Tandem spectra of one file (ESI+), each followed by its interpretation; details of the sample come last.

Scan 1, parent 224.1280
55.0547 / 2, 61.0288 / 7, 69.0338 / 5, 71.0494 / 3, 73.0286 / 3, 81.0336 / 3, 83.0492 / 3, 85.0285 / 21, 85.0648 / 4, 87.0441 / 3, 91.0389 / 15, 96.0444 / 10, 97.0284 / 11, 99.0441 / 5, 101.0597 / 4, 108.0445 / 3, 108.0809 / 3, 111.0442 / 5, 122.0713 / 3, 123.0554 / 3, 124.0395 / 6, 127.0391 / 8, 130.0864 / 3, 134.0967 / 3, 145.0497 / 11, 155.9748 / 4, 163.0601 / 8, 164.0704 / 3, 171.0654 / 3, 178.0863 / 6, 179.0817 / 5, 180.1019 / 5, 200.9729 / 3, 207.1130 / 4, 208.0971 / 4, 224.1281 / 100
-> Neutral losses: C2H6O to 178.0863. Low-mass fragments fit 134.0967 C9H12N+, 130.0864 C6H12NO2+, 127.0391 C6H7O3+, 124.0395 C6H6NO2+, 111.0442 C6H7O2+, 108.0809 C7H10N+, 108.0445 C6H6NO+, 101.0597 C5H9O2+, 99.0441 C5H7O2+, 97.0284 C5H5O2+, 96.0444 C5H6NO+, 91.0389 C3H7O3+, 87.0441 C4H7O2+, 85.0648 C5H9O+, 85.0285 C4H5O2+, 83.0492 C5H7O+, 81.0336 C5H5O+, 73.0286 C3H5O2+, 71.0494 C4H7O+, 69.0338 C4H5O+, 61.0288 C2H5O2+, 55.0547 C4H7+. Formula: undetermined. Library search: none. tR 0.3 min.

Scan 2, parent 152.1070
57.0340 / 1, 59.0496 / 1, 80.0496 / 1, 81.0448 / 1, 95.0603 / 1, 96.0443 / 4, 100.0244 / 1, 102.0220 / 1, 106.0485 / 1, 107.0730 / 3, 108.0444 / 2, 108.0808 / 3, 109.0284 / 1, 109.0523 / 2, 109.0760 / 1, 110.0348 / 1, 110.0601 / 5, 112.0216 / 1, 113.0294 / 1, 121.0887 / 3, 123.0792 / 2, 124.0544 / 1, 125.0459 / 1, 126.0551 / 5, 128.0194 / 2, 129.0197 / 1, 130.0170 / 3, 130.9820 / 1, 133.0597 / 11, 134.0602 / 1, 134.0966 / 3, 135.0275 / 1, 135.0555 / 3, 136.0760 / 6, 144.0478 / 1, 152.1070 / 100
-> Likely formula C9H13NO ([M+H]+, ion C9H14NO+). tR 0.3 min.

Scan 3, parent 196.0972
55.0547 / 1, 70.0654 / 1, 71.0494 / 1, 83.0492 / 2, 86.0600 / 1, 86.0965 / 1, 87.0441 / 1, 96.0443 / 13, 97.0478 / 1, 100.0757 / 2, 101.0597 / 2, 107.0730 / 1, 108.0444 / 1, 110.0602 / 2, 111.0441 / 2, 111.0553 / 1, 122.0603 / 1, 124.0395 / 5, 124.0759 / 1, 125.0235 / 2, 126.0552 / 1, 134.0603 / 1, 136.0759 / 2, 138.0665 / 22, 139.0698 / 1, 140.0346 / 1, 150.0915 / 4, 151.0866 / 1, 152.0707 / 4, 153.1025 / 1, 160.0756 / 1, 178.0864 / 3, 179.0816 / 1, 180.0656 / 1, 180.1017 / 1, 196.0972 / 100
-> Ion formula probably C10H14NO3+. (p = 0.83). tR 0.3 min.
Peak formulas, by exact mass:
- m/z 196.0972 C10H14NO3+ precursor
- m/z 180.0656 C9H10NO3+
- m/z 178.0864 C10H12NO2+
- m/z 152.0707 C8H10NO2+
- m/z 150.0915 C9H12NO+
- m/z 140.0346 C6H6NO3+
- m/z 136.0759 C8H10NO+
- m/z 125.0235 C6H5O3+
- m/z 124.0395 C6H6NO2+
- m/z 111.0441 C6H7O2+
- m/z 110.0602 C6H8NO+
- m/z 101.0597 C5H9O2+
- m/z 100.0757 C5H10NO+
- m/z 96.0443 C5H6NO+
- m/z 87.0441 C4H7O2+
- m/z 86.0600 C4H8NO+
- m/z 83.0492 C5H7O+
- m/z 71.0494 C4H7O+

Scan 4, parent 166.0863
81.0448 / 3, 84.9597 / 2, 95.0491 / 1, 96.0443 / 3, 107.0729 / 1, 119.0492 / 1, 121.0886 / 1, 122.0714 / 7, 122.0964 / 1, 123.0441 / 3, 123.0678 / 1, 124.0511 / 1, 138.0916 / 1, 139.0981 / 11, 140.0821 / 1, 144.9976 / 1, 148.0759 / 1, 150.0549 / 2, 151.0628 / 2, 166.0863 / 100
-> Likely formula C9H11NO2 ([M+H]+, ion C9H12NO2+). tR 0.3 min.

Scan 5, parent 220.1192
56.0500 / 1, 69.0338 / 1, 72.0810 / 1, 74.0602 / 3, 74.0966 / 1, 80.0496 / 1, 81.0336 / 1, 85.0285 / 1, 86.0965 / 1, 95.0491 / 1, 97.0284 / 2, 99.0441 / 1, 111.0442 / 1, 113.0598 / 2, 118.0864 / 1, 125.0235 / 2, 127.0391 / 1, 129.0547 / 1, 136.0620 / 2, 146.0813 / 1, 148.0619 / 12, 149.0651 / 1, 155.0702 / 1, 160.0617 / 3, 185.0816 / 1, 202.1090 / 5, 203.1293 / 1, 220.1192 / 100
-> Likely Zeatin, CC(=CCNc1nc[nH]c2ncnc1-2)CO (C10H13N5O, [M+H]+). Likely class: Imidazopyrimidines. (p = 0.86). tR 0.3 min.
Ranked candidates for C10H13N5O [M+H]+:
- Zeatin, CC(=CCNc1nc[nH]c2ncnc1-2)CO: 86%
- not listed: 14%
Peak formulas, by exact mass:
- m/z 220.1192 C10H14N5O+ precursor
- m/z 202.1090 C10H12N5+
- m/z 185.0816 C10H9N4+
- m/z 160.0617 C7H6N5+
- m/z 148.0619 C6H6N5+ (*CNc1nc[nH]c2ncnc1-2)
- m/z 136.0620 C5H6N5+ protonated adenine
- m/z 95.0491 C6H7O+
- m/z 81.0336 C5H5O+
- m/z 80.0496 C5H6N+
- m/z 74.0602 C3H8NO+
- m/z 72.0810 C4H10N+
- m/z 69.0338 C4H5O+
- m/z 56.0500 C3H6N+

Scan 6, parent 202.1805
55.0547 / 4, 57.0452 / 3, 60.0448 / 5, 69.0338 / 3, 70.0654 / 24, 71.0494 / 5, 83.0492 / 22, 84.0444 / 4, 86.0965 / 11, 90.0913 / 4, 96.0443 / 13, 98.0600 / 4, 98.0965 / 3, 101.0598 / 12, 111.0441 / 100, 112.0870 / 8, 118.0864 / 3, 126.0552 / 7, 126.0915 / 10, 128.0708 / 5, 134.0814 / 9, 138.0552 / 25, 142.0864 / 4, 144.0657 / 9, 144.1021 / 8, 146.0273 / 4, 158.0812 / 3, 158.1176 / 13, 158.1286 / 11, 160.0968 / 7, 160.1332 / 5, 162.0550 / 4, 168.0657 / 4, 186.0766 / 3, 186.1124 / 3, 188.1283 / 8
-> Ion formula probably C11H24NO2+. A better scan would help confirm this. tR 0.4 min.

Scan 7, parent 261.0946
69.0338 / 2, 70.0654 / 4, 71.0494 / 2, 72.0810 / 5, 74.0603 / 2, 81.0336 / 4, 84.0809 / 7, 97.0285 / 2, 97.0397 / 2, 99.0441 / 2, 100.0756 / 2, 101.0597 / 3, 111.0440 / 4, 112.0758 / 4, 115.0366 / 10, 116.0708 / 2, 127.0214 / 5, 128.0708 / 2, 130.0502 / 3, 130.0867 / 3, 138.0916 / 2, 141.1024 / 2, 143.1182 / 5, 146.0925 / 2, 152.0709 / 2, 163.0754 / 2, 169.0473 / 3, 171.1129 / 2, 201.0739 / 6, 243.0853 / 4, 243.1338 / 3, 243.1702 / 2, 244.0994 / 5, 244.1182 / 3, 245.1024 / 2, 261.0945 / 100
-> Neutral losses: H2O to 243.0853, C2H4O2 to 201.0739, C6H10O4 to 115.0366. Low-mass fragments fit 152.0709 C8H10NO2+, 146.0925 C5H12N3O2+, 141.1024 C7H13N2O+, 138.0916 C8H12NO+, 130.0867 C6H12NO2+, 130.0502 C5H8NO3+, 128.0708 C6H10NO2+, 116.0708 C5H10NO2+, 112.0758 C6H10NO+, 111.0440 C6H7O2+, 101.0597 C5H9O2+, 100.0756 C5H10NO+, 99.0441 C5H7O2+, 97.0397 C4H5N2O+, 97.0285 C5H5O2+, 84.0809 C5H10N+, 81.0336 C5H5O+, 74.0603 C3H8NO+, 72.0810 C4H10N+, 71.0494 C4H7O+, 70.0654 C4H8N+, 69.0338 C4H5O+. Formula: undetermined. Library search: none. tR 0.4 min.

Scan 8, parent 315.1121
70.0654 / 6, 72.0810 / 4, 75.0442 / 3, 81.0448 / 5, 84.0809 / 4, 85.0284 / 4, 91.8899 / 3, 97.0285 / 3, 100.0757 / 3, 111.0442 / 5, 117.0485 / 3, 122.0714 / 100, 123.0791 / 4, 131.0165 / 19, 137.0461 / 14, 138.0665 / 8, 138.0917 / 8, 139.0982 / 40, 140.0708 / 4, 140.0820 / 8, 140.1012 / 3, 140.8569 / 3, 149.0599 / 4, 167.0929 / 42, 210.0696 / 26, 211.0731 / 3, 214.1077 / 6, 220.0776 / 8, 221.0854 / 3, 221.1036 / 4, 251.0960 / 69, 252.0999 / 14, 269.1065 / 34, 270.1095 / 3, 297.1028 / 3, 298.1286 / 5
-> Ion formula probably C12H19N4O4S+. (p = 0.64). tR 0.4 min.
Ranked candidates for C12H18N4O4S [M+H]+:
- CC(=C(CCO)S(=O)O)N(C=O)Cc1cnc(C)nc1N: 12%
- not listed: 88%
Peak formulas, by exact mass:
- m/z 269.1065 C11H17N4O2S+
- m/z 251.0960 C11H15N4OS+
- m/z 214.1077 C10H16NO4+
- m/z 210.0696 C9H12N3OS+
- m/z 167.0929 C7H11N4O+
- m/z 149.0599 C9H9O2+
- m/z 140.0820 C6H10N3O+
- m/z 140.0708 C7H10NO2+
- m/z 139.0982 C6H11N4+
- m/z 138.0917 C8H12NO+
- m/z 138.0665 C6H8N3O+
- m/z 137.0461 C5H5N4O+
- m/z 131.0165 C5H7O2S+
- m/z 122.0714 C6H8N3+
- m/z 111.0442 C6H7O2+
- m/z 85.0284 C4H5O2+
- m/z 84.0809 C5H10N+
- m/z 81.0448 C4H5N2+
- m/z 70.0654 C4H8N+

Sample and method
Species: Homo sapiens
Mass spectrometer: Q Exactive
Study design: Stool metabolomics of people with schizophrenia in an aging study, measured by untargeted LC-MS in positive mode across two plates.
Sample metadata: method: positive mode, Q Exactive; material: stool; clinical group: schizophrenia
Data set: Schizophrenia and aging study
Repository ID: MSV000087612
